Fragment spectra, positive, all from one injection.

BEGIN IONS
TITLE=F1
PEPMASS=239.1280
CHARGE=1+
198.0915 9
181.0498 9 C9H9O4+ (loss of C4H10)
164.0789 9
163.0754 94 C10H11O2+ (loss of C3H8O2)
146.0602 8
137.0603 9 C8H9O2+ (loss of C5H10O2)
135.1168 7 C10H15+ (loss of C3H4O4)
135.0442 7 C8H7O2+ (loss of C5H12O2)
123.0808 9 C8H11O+ (loss of C5H8O3)
109.0647 12 C7H9O+ (loss of C6H10O3)
105.0336 100 C7H5O+ (loss of C6H14O3)
100.1121 19
90.9767 7
89.0598 9 C4H9O2+ (loss of C9H10O2)
84.9598 11
60.0813 10
59.0497 7 C3H7O+ (loss of C10H12O3)
58.0656 7
END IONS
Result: Best ion formula, uncertain: C13H19O4+. Likely class: Benzene and substituted derivatives. Estimated probability 0.60. RT 3.8 min.

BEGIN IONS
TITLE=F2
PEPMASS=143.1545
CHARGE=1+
143.1545 18 precursor
121.9663 13
115.1187 7
114.1154 100
103.9557 3
102.9704 11
101.1155 6
100.1122 95 C6H14N+ (loss of C2H5N)
98.0965 3
88.0232 12
86.0966 3
85.0761 10 C4H9N2+ (loss of C4H10)
84.9598 87
79.0181 40
72.0811 22 C4H10N+ (loss of C4H9N)
70.0129 12
58.0656 3
56.9652 4
END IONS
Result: Ion C8H19N2+, likely [M+H]+ of C8H18N2; structure open. Estimated probability 0.75. RT 3.9 min.

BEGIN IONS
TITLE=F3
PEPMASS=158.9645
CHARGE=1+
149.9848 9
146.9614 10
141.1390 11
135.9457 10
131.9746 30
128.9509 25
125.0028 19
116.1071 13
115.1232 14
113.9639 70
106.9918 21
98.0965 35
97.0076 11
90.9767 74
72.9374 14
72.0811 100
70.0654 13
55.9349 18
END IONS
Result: Likely inorganic or metal-containing ion. A better scan would help confirm this. Estimated probability 0.78. RT 3.9 min.

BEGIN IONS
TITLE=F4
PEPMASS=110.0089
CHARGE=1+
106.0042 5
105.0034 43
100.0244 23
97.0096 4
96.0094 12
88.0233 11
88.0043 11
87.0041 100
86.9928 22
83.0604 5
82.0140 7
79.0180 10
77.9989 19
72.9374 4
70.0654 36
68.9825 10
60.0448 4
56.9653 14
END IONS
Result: Probably not a sample metabolite as such: magnesium adduct ion, MgC3H4NO2+. Estimated probability 0.94. RT 3.9 min.

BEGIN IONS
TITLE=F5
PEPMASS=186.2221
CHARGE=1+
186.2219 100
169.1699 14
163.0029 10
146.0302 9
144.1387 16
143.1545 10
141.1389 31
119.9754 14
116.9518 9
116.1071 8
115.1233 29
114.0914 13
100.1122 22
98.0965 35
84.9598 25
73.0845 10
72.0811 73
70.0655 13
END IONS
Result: Best ion formula, uncertain: C12H28N+. RT 3.9 min.

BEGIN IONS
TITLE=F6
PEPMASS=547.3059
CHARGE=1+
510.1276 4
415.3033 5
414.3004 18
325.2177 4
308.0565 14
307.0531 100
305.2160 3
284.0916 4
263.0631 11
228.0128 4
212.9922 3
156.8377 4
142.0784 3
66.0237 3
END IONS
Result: Best ion formula, uncertain: C26H47N2O8S+. A better scan would help confirm this. Some main peaks are unassigned, so the spectrum may be mixed. RT 3.9 min.

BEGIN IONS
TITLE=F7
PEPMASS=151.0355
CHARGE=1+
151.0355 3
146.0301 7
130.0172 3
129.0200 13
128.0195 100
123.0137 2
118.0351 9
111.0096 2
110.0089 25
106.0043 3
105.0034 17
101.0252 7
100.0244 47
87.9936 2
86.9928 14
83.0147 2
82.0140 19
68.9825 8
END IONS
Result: Probably not a sample metabolite as such: magnesium adduct ion, MgC5H7N2O2+. Estimated probability 0.79. RT 4.0 min.

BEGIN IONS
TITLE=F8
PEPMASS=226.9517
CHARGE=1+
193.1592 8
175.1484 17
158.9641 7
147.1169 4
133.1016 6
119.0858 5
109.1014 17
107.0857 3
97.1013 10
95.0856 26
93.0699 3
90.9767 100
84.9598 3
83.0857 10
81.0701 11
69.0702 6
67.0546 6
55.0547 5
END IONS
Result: Probably not a sample metabolite as such: salt cluster ion, C3HO4F3Na3+. Estimated probability 0.95. RT 4.1 min.

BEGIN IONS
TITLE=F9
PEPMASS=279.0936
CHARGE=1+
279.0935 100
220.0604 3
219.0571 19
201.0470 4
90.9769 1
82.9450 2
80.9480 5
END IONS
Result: Best ion formula, uncertain: C18H16OP+. RT 4.2 min.

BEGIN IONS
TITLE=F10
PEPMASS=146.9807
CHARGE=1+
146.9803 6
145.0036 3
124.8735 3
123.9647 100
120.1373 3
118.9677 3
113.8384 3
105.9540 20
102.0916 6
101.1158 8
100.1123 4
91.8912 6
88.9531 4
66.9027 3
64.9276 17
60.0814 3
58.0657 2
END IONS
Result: Likely inorganic or metal-containing ion. Estimated probability 0.80. RT 4.3 min.

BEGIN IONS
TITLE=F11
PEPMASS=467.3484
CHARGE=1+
432.3109 12 C26H42NO4+ (loss of H2O + NH3)
415.3040 17
414.3005 100 C26H40NO3+ (loss of 2 H2O + NH3)
339.2684 15 C24H35O+ (loss of C2H12N2O4)
321.2576 15 C24H33+ (loss of C2H14N2O5)
262.9228 21
215.1791 13 C16H23+
201.1641 11 C15H21+
194.9360 7
189.1646 9 C14H21+
175.1486 12 C13H19+
161.1323 8 C12H17+
158.0813 8 C7H12NO3+
128.9537 8
91.8917 10
81.0703 7 C6H9+
76.0396 26 C2H6NO2+
64.9779 14
END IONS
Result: [M+NH4]+ of C26H43NO5; probably Glycoursodeoxycholic acid, CC(CCC(=O)NCC(=O)O)C1CCC2C3C(O)CC4CC(O)CCC4(C)C3CCC12C or a near isomer. Likely class: Steroids and steroid derivatives. Estimated probability 0.85. RT 4.4 min.
Structure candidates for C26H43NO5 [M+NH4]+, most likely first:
  glycodeoxycholic acid, CC(CCC(=O)NCC(=O)O)C1CCC2C3CCC4CC(O)CCC4(C)C3CC(O)C12C 30%
  Glycoursodeoxycholic acid, CC(CCC(=O)NCC(=O)O)C1CCC2C3C(O)CC4CC(O)CCC4(C)C3CCC12C 12%
  Glycohyodeoxycholic acid, CC(CCC(=O)NCC(=O)O)C1CCC2C3CC(O)C4CC(O)CCC4(C)C3CCC12C 7%
  none of these 51%

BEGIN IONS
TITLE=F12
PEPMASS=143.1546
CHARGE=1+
143.1546 16 precursor
121.9664 37
115.1187 7
114.1154 94
103.9556 7
102.9704 7
101.1157 6
100.1122 100 C6H14N+ (loss of C2H5N)
98.0966 3
88.0233 10
86.0964 3
85.0762 9 C4H9N2+ (loss of C4H10)
84.9599 60
79.0181 28
72.0811 28 C4H10N+ (loss of C4H9N)
70.0129 10
62.9295 4
58.0656 3
END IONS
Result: Ion C8H19N2+, likely [M+H]+ of C8H18N2; structure open. Estimated probability 0.74. RT 4.4 min.

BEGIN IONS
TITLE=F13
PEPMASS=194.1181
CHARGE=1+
194.1181 100 precursor
176.1070 2 C11H14NO+ (loss of H2O)
176.0709 2
172.9780 4
151.9902 2
149.9616 4
138.0667 3
136.0477 5
135.1171 15 C10H15+ (loss of CHNO2)
135.0443 45 C8H7O2+ (loss of C3H9N)
131.9511 3
130.0171 12
126.9723 3
125.9645 3
113.9639 4
112.0064 2
89.0597 7
58.0656 16 C3H8N+ (loss of C8H8O2)
END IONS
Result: Best ion formula, uncertain: C11H16NO2+. Estimated probability 0.62. RT 4.4 min.
Structure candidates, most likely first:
  (3-carboxyphenyl)methyl-trimethylazanium, C[N+](C)(C)Cc1cccc(C(=O)O)c1 as [M]+ 34%
  (4-carboxyphenyl)methyl-trimethylazanium, C[N+](C)(C)Cc1ccc(C(=O)O)cc1 as [M]+ 12%
  1,3-Benzodioxolylbutanamine, CCC(N)Cc1ccc2c(c1)OCO2 as [M+H]+ 5%
  none of these 49%

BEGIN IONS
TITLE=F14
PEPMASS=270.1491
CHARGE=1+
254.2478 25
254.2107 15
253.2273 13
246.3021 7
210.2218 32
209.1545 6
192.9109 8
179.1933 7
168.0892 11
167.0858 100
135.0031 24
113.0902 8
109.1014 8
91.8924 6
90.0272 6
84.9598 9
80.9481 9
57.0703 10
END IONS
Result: Best ion formula, uncertain: C17H20NO2+. Some main peaks are unassigned, so the spectrum may be mixed. RT 4.4 min.

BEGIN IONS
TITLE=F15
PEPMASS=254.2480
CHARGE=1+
254.2480 100 precursor
250.9386 7
232.9288 15
212.2376 40 C14H30N+ (loss of C2H2O)
204.9340 9
137.0964 11 C9H13O+ (loss of C7H19N)
128.9539 12
125.1329 8 C9H17+ (loss of C7H15NO)
121.1015 9 C9H13+ (loss of C7H19NO)
111.1171 16 C8H15+ (loss of C8H17NO)
97.1013 20 C7H13+ (loss of C9H19NO)
95.0857 11 C7H11+ (loss of C9H21NO)
84.9599 9
83.0857 36 C6H11+ (loss of C10H21NO)
69.0703 33 C5H9+ (loss of C11H23NO)
60.0449 22 C2H6NO+ (loss of C14H26)
57.0704 12 C4H9+ (loss of C12H23NO)
55.0548 15 C4H7+ (loss of C12H25NO)
END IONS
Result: Ion C16H32NO+, likely [M+H]+ of C16H31NO; structure open. Estimated probability 0.87. RT 4.4 min.
Structure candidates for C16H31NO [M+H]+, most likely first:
  N-[(E)-tetradec-2-enyl]acetamide, CCCCCCCCCCCC=CCNC(C)=O 22%
  none of these 78%

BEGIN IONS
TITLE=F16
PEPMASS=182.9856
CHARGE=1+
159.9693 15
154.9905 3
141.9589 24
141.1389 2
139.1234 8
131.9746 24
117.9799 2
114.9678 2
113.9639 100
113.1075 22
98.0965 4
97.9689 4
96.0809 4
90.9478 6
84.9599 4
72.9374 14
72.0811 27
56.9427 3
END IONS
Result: Likely inorganic or metal-containing ion. Estimated probability 0.80. RT 4.4 min.

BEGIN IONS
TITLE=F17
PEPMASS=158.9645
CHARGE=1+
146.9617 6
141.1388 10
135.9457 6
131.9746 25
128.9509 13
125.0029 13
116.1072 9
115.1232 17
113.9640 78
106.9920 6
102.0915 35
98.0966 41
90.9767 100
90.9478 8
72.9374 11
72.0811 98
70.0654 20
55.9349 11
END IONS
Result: Likely inorganic or metal-containing ion. A better scan would help confirm this. Estimated probability 0.78. RT 4.5 min.

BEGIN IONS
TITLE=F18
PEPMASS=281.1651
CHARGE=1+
281.1647 100 precursor
274.1553 6
240.1213 8
239.1183 36 C15H15N2O+ (loss of C3H6)
238.1103 22 C15H14N2O+•
234.9615 11
232.9286 8
226.1055 10
225.1024 80 C14H13N2O+ (loss of C4H8)
224.0942 12 C14H12N2O+•
216.9508 17
188.1071 7 C12H14NO+ (loss of C6H7N)
163.1001 6
154.1590 6
146.0601 16 C9H8NO+ (loss of C9H13N)
90.9768 7
84.9599 8
82.9450 32
END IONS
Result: Best ion formula, uncertain: C18H21N2O+. Estimated probability 0.73. RT 4.5 min.

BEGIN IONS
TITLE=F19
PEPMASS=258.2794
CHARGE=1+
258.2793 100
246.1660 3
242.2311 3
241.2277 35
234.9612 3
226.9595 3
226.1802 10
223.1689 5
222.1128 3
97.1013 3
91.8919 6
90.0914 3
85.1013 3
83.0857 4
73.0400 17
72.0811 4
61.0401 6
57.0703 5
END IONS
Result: Best ion formula, uncertain: C16H36NO+. A better scan would help confirm this. RT 4.5 min.

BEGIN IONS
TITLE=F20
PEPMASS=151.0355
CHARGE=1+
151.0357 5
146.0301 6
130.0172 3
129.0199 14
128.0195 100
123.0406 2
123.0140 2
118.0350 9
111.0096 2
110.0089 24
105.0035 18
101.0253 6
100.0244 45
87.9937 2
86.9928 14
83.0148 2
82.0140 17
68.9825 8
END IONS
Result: Probably not a sample metabolite as such: magnesium adduct ion, MgC5H7N2O2+. Estimated probability 0.79. RT 4.5 min.

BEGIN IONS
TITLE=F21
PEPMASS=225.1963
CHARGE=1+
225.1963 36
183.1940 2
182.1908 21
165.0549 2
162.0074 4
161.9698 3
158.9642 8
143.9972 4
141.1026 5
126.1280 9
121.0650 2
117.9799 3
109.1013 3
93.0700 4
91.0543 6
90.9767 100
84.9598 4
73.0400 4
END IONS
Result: Ion formula C13H25N2O+; adduct and structure open. A better scan would help confirm this. Some main peaks are unassigned, so the spectrum may be mixed. RT 4.5 min.

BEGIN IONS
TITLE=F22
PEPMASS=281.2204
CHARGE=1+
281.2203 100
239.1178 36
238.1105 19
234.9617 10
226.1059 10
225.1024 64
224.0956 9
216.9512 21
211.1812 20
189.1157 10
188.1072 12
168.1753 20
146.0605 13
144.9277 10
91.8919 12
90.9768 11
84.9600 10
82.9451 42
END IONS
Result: Ion formula C14H30N2NaO2+; adduct and structure open. Another ion of the same compound would help confirm this. Some main peaks are unassigned, so the spectrum may be mixed. RT 4.5 min.

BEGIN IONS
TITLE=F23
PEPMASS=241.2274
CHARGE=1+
241.2274 100 precursor
226.0813 19
209.0604 16
199.2255 9
198.2223 21 C13H28N+ (loss of HNCO)
159.9693 18
131.9746 9
111.1171 10 C8H15+ (loss of C6H14N2O)
106.9508 10
100.1123 28 C6H14N+ (loss of C8H15NO)
97.1012 10 C7H13+ (loss of C7H16N2O)
95.0856 9 C7H11+ (loss of C7H18N2O)
83.0855 10 C6H11+ (loss of C8H18N2O)
73.0399 53 C2H5N2O+ (loss of C12H24)
69.0703 18 C5H9+ (loss of C9H20N2O)
61.0401 12
57.0704 10 C4H9+ (loss of C10H20N2O)
55.0548 11 C4H7+ (loss of C10H22N2O)
END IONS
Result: Best ion formula, uncertain: C14H29N2O+. Estimated probability 0.83. RT 4.6 min.

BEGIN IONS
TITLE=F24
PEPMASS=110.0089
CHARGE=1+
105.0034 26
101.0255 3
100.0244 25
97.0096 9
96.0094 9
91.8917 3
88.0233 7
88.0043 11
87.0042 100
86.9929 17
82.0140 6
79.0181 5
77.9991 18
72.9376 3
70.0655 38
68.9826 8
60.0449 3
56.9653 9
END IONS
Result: Probably not a sample metabolite as such: magnesium adduct ion, MgC3H4NO2+. Estimated probability 0.94. RT 4.6 min.

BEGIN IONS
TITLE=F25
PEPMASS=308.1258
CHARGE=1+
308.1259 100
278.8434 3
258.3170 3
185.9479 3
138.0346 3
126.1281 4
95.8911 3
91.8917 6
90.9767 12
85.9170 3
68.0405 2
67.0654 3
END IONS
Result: Ion formula C17H19NNaO3+; adduct and structure open. Another ion of the same compound would help confirm this. RT 4.6 min.

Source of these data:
Organism: Homo sapiens
Acquired on: Q Exactive
This injection: material: serum
Study: U19 T1000 Serum Untargeted Metabolomics
